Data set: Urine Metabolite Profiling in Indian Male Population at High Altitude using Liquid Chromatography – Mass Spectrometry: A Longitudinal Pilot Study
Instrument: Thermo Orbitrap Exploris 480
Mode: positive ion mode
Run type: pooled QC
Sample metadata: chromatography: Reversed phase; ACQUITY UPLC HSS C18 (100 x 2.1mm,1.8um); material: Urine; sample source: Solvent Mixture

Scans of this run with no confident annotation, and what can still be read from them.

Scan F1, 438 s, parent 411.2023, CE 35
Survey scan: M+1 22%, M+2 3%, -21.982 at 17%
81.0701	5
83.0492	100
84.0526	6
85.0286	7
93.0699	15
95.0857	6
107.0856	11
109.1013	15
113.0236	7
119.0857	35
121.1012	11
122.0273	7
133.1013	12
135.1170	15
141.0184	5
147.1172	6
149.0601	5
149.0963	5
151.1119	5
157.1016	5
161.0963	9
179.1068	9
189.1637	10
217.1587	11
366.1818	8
Best ion formula, uncertain: C21H31O8+. Estimated probability 0.80.
Peak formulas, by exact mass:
- m/z 81.0701 C6H9+
- m/z 83.0492 C5H7O+
- m/z 85.0286 C4H5O2+
- m/z 93.0699 C7H9+
- m/z 95.0857 C7H11+
- m/z 107.0856 C8H11+
- m/z 109.1013 C8H13+
- m/z 113.0236 C5H5O3+
- m/z 119.0857 C9H11+
- m/z 121.1012 C9H13+
- m/z 133.1013 C10H13+
- m/z 135.1170 C10H15+
- m/z 141.0184 C6H5O4+
- m/z 147.1172 C11H15+
- m/z 149.0601 C9H9O2+
- m/z 149.0963 C10H13O+
- m/z 151.1119 C10H15O+
- m/z 157.1016 C12H13+
- m/z 161.0963 C11H13O+
- m/z 179.1068 C11H15O2+
- m/z 189.1637 C14H21+
- m/z 217.1587 C15H21O+

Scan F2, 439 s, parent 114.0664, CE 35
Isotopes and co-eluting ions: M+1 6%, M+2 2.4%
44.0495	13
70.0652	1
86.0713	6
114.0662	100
C4H8N3O+; most likely C4H7N3O as [M+H]+. No structure assigned. Estimated probability 0.78.
Peak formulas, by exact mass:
- m/z 44.0495 C2H6N+
- m/z 86.0713 C3H8N3+
- m/z 114.0662 C4H8N3O+ precursor
Ranked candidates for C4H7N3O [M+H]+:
- Creatinine, CN1CC(=O)NC1=N (0.30)
- none of these (0.70)

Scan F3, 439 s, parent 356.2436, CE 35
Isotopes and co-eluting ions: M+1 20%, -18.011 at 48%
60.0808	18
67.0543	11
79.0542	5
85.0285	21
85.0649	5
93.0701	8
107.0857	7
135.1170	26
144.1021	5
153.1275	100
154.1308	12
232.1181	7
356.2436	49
C19H34NO5+; most likely C19H33NO5 as [M+H]+. No structure assigned. Estimated probability 0.82.
Peak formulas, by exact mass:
- m/z 60.0808 C3H10N+
- m/z 67.0543 C5H7+
- m/z 79.0542 C6H7+
- m/z 85.0285 C4H5O2+
- m/z 85.0649 C5H9O+
- m/z 93.0701 C7H9+
- m/z 107.0857 C8H11+
- m/z 135.1170 C10H15+
- m/z 144.1021 C7H14NO2+
- m/z 153.1275 C10H17O+
- m/z 232.1181 C10H18NO5+
- m/z 356.2436 C19H34NO5+ precursor

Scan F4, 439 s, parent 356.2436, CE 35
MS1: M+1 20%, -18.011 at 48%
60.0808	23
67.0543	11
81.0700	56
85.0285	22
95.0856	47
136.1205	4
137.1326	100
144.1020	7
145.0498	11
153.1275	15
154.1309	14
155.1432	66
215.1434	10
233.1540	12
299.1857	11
Best ion formula, uncertain: C19H34NO5+. Estimated probability 0.76.
Peak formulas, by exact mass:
- m/z 60.0808 C3H10N+
- m/z 67.0543 C5H7+
- m/z 81.0700 C6H9+
- m/z 85.0285 C4H5O2+
- m/z 95.0856 C7H11+
- m/z 137.1326 C10H17+
- m/z 144.1020 C7H14NO2+
- m/z 145.0498 C6H9O4+
- m/z 153.1275 C10H17O+
- m/z 155.1432 C10H19O+
- m/z 299.1857 C16H27O5+

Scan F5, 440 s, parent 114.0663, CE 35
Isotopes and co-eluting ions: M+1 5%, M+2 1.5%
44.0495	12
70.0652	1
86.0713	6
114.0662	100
C4H8N3O+; most likely C4H7N3O as [M+H]+. No structure assigned. Estimated probability 0.78.
Peak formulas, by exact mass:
- m/z 44.0495 C2H6N+
- m/z 86.0713 C3H8N3+
- m/z 114.0662 C4H8N3O+ precursor
Ranked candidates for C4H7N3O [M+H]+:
- Creatinine, CN1CC(=O)NC1=N (0.36)
- none of these (0.64)

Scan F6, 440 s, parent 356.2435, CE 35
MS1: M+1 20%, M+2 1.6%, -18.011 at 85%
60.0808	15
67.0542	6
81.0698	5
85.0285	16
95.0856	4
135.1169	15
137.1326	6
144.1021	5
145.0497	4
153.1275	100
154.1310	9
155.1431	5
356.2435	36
C19H34NO5+; most likely C19H33NO5 as [M+H]+. No structure assigned. Estimated probability 0.82.
Peak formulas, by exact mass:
- m/z 60.0808 C3H10N+
- m/z 67.0542 C5H7+
- m/z 81.0698 C6H9+
- m/z 85.0285 C4H5O2+
- m/z 95.0856 C7H11+
- m/z 135.1169 C10H15+
- m/z 137.1326 C10H17+
- m/z 144.1021 C7H14NO2+
- m/z 145.0497 C6H9O4+
- m/z 153.1275 C10H17O+
- m/z 155.1431 C10H19O+
- m/z 356.2435 C19H34NO5+ precursor

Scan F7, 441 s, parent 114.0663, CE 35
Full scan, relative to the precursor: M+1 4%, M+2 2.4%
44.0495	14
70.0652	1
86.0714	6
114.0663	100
C4H8N3O+; most likely C4H7N3O as [M+H]+. No structure assigned. Estimated probability 0.84.
Peak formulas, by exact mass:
- m/z 44.0495 C2H6N+
- m/z 86.0714 C3H8N3+
- m/z 114.0663 C4H8N3O+ precursor
Ranked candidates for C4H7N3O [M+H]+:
- Creatinine, CN1CC(=O)NC1=N (0.36)
- none of these (0.64)

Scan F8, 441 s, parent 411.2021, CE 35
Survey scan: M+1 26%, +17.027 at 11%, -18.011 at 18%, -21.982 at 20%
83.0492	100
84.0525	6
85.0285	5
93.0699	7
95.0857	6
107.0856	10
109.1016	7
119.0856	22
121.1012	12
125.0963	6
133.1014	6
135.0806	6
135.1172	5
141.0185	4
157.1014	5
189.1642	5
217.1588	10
C21H31O8+; most likely C21H30O8 as [M+H]+. No structure assigned. Estimated probability 0.78.
Peak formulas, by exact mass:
- m/z 83.0492 C5H7O+
- m/z 85.0285 C4H5O2+
- m/z 93.0699 C7H9+
- m/z 95.0857 C7H11+
- m/z 107.0856 C8H11+
- m/z 109.1016 C8H13+
- m/z 119.0856 C9H11+
- m/z 121.1012 C9H13+
- m/z 125.0963 C8H13O+
- m/z 133.1014 C10H13+
- m/z 135.0806 C9H11O+
- m/z 135.1172 C10H15+
- m/z 141.0185 C6H5O4+
- m/z 157.1014 C12H13+
- m/z 189.1642 C14H21+
- m/z 217.1588 C15H21O+
